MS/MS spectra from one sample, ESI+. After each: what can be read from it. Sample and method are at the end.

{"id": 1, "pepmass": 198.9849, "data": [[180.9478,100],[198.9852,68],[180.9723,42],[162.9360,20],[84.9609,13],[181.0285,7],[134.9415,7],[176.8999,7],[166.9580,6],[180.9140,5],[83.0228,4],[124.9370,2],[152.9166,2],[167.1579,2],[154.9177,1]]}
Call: Reads as inorganic or metal-containing ion. Observed at 1281 s.

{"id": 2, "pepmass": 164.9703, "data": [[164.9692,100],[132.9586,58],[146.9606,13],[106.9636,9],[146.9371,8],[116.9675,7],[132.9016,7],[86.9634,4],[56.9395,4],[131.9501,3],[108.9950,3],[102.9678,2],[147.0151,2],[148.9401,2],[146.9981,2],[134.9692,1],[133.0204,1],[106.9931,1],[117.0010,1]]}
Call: Reads as inorganic or metal-containing ion. Observed at 1282 s.

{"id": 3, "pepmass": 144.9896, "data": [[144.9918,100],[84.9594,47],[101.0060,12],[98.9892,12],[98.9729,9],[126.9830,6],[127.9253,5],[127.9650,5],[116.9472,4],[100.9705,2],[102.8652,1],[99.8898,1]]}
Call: Reads as inorganic or metal-containing ion. Observed at 1285 s.

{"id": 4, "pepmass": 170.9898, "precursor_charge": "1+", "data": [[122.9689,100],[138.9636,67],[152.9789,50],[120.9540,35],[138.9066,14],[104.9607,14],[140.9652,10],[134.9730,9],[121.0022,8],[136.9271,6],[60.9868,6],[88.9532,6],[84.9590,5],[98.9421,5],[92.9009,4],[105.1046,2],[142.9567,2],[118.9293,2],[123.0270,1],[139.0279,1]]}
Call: Reads as inorganic or metal-containing ion. Observed at 1286 s.

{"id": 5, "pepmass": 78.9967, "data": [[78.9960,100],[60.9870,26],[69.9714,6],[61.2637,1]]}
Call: Reads as inorganic or metal-containing ion. Observed at 1289 s.

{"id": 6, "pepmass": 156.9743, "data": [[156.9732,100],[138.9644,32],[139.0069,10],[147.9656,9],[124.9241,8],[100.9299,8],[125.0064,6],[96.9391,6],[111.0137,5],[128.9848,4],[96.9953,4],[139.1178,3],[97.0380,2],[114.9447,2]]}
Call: Reads as inorganic or metal-containing ion. This scan alone may not settle the call. Observed at 1289 s.

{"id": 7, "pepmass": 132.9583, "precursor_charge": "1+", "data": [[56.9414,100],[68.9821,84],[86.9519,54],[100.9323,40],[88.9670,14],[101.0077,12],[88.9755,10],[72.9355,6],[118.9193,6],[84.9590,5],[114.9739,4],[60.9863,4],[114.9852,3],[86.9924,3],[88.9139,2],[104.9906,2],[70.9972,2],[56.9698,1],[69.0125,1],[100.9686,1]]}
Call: Reads as inorganic or metal-containing ion. Observed at 1290 s.

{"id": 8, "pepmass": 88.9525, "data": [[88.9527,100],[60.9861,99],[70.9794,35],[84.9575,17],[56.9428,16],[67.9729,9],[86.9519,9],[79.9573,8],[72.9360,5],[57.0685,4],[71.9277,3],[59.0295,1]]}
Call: Reads as inorganic or metal-containing ion. Observed at 1291 s.

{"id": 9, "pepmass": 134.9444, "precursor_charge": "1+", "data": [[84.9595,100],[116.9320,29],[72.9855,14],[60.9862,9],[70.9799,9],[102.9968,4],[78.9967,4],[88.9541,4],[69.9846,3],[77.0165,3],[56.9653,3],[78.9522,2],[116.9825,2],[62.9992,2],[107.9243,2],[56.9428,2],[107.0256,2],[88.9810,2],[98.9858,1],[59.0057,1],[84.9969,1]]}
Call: Reads as inorganic or metal-containing ion. Observed at 1293 s.

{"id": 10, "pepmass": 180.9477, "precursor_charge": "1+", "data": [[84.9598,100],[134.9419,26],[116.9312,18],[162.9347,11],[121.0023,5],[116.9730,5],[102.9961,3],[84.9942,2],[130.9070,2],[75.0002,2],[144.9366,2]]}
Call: Reads as inorganic or metal-containing ion. Observed at 1295 s.

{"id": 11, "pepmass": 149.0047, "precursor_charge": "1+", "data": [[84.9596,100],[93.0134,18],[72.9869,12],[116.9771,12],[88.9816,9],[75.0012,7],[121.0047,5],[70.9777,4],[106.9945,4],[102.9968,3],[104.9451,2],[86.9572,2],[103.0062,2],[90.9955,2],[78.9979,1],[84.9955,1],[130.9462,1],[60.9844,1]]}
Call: Reads as inorganic or metal-containing ion. Observed at 1295 s.

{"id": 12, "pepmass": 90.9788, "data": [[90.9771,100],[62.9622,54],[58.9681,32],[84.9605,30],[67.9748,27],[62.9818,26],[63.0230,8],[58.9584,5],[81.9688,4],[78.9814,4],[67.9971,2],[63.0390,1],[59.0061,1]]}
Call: Reads as inorganic or metal-containing ion. Observed at 1296 s.

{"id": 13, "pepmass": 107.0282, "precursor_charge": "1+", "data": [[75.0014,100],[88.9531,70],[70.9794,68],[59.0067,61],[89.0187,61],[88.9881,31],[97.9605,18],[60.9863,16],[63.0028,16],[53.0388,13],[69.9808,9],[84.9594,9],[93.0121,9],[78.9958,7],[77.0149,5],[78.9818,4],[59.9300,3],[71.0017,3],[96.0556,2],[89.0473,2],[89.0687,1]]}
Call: Losses from the precursor: H2O to 89.0187, CH4O to 75.0014, C2H6O to 60.9863. No formula scored well. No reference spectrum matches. Observed at 1298 s.

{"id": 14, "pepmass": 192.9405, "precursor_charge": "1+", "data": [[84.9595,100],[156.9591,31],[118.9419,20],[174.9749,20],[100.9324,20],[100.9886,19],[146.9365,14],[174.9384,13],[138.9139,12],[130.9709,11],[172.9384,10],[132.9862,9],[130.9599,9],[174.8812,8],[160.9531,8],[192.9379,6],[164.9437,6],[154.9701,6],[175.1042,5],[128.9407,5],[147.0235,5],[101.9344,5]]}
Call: Losses from the precursor: CH2O2 to 146.9365, C2H2O3 to 118.9419. No formula scored well. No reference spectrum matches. Observed at 1299 s.

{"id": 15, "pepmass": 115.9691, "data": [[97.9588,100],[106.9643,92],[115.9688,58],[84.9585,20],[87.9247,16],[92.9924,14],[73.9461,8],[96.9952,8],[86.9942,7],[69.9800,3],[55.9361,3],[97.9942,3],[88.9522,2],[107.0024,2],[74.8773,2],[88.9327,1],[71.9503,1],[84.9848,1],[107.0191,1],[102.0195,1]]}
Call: Reads as inorganic or metal-containing ion. Observed at 1300 s.

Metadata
Organism or sample type: Mus musculus
Acquired on: 6545 Q-TOF LC/MS
Sample metadata: extract: chloroform-methanol-water (1:3:1); health: ARDS model; treatment: LPS ARDS plus IL4 engineered EVs; latitude and longitude as deposited: 40.00 N, 83.02 W; material: bronchoalveolar lavage fluid
Dataset: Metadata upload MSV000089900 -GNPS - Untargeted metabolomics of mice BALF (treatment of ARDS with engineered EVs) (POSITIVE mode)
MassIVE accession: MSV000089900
